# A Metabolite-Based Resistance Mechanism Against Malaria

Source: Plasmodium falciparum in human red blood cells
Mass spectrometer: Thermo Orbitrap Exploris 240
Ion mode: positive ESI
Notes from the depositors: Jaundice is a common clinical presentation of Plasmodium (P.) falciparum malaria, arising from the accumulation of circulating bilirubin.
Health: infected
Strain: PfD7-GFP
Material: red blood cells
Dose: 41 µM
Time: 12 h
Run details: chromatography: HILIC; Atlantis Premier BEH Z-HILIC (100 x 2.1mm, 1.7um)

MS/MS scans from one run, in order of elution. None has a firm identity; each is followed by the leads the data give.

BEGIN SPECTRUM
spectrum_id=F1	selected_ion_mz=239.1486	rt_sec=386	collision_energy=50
89.059:100 C4H9O2+
133.086:21 C6H13O3+
160.931:19
181.043:18
END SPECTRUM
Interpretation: Tentatively pentaethylene glycol, OCCOCCOCCOCCOCCO (C10H22O6, [M+H]+). Confidence 0.59.
Structure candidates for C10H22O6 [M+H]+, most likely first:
  pentaethylene glycol, OCCOCCOCCOCCOCCO (0.59)
  other (0.41)

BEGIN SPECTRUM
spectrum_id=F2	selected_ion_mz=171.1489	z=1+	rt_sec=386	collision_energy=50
46.063:26
46.065:93 C2H8N+
72.044:100 C3H6NO+ loss of C6H13N
89.071:53 C3H9N2O+ loss of C6H10
171.149:38 precursor
END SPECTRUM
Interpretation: Ion C9H19N2O+, likely [M+H]+ of C9H18N2O; structure open. Class: Organic carbonic acids and derivatives. Confidence 0.84.
Structure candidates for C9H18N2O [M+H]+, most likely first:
  3-Cyclohexyl-1,1-dimethylurea, CN(C)C(=O)NC1CCCCC1 (0.15)
  other (0.85)

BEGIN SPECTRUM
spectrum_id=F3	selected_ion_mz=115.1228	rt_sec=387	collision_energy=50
55.054:19 C4H7+ loss of C2H8N2
70.065:33 C4H8N+ loss of C2H7N
72.081:100 C4H10N+ loss of C2H5N
115.123:9 precursor
END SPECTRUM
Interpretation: Ion C6H15N2+, likely [M+H]+ of C6H14N2; structure open. Confidence 0.74.
Structure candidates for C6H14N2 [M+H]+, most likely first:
  2,4,5-trimethylimidazolidine, CC1NC(C)C(C)N1 (0.05)
  2-methyl-1,3-diazepane, CC1NCCCCN1 (0.04)
  N'-ethenylbutane-1,4-diamine, C=CNCCCCN (0.04)
  2-(aziridin-1-yl)-2-methylpropan-1-amine, CC(C)(CN)N1CC1 (0.03)
  other (0.84)

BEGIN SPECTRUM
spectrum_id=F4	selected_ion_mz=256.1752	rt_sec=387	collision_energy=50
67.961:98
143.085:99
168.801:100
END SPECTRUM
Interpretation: Composition C10H26NO6+; not identified further. This ion alone may not settle the call. Much of the strong signal is not assigned to this ion.

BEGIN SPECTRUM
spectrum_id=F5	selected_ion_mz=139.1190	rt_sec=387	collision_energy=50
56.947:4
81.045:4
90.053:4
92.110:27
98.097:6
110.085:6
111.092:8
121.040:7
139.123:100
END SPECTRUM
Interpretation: No confident match or formula. The spectrum may be mixed.

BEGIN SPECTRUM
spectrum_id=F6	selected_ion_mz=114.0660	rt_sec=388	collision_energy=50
44.049:100 C2H6N+ loss of C2H2N2O
72.081:11
86.071:7 C3H8N3+ loss of CO
114.066:97 precursor
END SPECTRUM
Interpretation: Likely Creatinine, CN1CC(=O)NC1=N (C4H7N3O, [M+H]+). Class: Carboxylic acids and derivatives. Confidence 0.87.
Structure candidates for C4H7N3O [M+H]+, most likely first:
  Creatinine, CN1CC(=O)NC1=N (0.87)
  other (0.13)

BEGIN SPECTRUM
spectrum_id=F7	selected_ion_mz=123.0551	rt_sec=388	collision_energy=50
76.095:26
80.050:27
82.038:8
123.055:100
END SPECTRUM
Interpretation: Ion C6H7N2O+, likely [M+H]+ of C6H6N2O; structure open.

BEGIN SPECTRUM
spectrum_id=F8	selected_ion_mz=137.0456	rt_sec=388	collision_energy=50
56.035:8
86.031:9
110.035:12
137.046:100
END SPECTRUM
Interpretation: Ion C5H5N4O+, likely [M+H]+ of C5H4N4O; structure open.

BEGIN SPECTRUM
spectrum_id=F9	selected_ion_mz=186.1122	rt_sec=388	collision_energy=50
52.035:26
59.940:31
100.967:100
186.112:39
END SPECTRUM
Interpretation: Tentative composition C9H16NO3+. This scan alone may not settle the call. Much of the strong signal is not assigned to this ion. The spectrum may be mixed.

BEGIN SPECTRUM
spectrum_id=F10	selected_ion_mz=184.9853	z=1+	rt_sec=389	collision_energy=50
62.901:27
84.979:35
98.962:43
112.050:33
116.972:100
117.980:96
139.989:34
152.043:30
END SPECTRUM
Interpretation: Reads as inorganic or metal-containing ion. Confidence 0.80.

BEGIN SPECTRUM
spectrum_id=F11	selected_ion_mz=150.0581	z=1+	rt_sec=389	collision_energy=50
49.078:28
56.050:100 C3H6N+ loss of C2H6O2S
61.011:62 C2H5S+ loss of C3H7NO2
70.065:27 C4H8N+ loss of CH4O2S
104.053:41 C4H10NS+ loss of CH2O2
127.879:31
132.102:42
END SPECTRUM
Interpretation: Likely Methionine, CSCCC(N)C(=O)O (C5H11NO2S, [M+H]+). Class: Carboxylic acids and derivatives. Confidence 0.90.
Structure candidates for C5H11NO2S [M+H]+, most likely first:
  Methionine, CSCCC(N)C(=O)O (0.90)
  other (0.10)

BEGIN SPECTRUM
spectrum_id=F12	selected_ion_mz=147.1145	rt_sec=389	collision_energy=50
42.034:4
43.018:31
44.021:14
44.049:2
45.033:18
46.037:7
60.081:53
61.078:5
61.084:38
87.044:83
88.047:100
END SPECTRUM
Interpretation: Fragments with one fitting formula: 87.044 C4H7O2+, 60.081 C3H10N+, 45.033 C2H5O+, 43.018 C2H3O+. The spectrum may be mixed.

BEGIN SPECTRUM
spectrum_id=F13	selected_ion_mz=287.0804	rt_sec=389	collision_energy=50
53.959:49
97.005:61 CH6O3P+
100.978:48
177.068:100 C7H14O3P+
180.080:76
END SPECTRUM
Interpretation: Tentatively CCC1(COP(C)(=O)OC)COP(C)(=O)OC1 (C9H20O6P2, [M+H]+). This scan alone may not settle the call. Confidence 0.51.
Structure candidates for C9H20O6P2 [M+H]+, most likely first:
  CCC1(COP(C)(=O)OC)COP(C)(=O)OC1 (0.51)
  other (0.49)

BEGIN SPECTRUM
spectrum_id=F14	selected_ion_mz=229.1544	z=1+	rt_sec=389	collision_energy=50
55.018:2
58.065:10 C3H8N+
59.073:3
60.081:12 C3H10N+
68.049:2
70.065:52 C4H8N+
96.081:2
98.060:1
114.055:7 C5H8NO2+
114.091:2
116.071:2
124.076:4 C7H10NO+
126.091:2
142.086:44 C7H12NO2+ loss of C4H9NO
170.081:2 C8H12NO3+ loss of C3H9N
229.155:100 precursor
END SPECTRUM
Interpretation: Tentatively Tmap, CC(C(=O)N1CCCC1C(=O)[O-])[N+](C)(C)C (C11H21N2O3, [M]+). Class: Carboxylic acids and derivatives. Confidence 0.70.
Structure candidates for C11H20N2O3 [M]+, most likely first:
  Tmap, CC(C(=O)N1CCCC1C(=O)[O-])[N+](C)(C)C (0.70)
  other (0.30)

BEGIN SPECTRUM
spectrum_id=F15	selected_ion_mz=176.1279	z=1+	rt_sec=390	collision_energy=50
45.034:36 C2H5O+
58.065:36 C3H8N+
100.112:21 C6H14N+ loss of C2H4O3
140.071:18
159.798:18
176.128:100 precursor
END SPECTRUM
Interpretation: Ion C8H18NO3+, likely [M+H]+ of C8H17NO3; structure open. Confidence 0.76.

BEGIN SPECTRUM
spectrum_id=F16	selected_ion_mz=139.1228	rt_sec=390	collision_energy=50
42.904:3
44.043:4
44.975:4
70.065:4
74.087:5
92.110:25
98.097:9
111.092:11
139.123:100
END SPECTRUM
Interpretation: Composition C8H15N2+; not identified further. This scan alone may not settle the call.

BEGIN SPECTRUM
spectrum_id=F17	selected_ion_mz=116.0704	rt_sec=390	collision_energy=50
45.057:7
70.065:100 C4H8N+ loss of CH2O2
72.081:11 C4H10N+ loss of CO2
116.071:32 precursor
END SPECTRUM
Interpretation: Ion C5H10NO2+, likely [M+H]+ of C5H9NO2; structure open. Class: Carboxylic acids and derivatives. Confidence 0.83.
Structure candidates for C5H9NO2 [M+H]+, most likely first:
  Proline, O=C(O)C1CCCN1 (0.34)
  other (0.66)

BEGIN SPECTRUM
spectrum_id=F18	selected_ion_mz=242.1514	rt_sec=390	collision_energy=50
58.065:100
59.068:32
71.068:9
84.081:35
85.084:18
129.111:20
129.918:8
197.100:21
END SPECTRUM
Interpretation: Fragments with one fitting formula: 84.081 C5H10N+, 58.065 C3H8N+. The spectrum may be mixed.

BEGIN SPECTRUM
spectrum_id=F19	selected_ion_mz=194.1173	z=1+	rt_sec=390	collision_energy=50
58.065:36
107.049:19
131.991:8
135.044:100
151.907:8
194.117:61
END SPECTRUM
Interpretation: Neutral losses: C3H9N to 135.044. Fragments with one fitting formula: 107.049 C7H7O+, 58.065 C3H8N+.
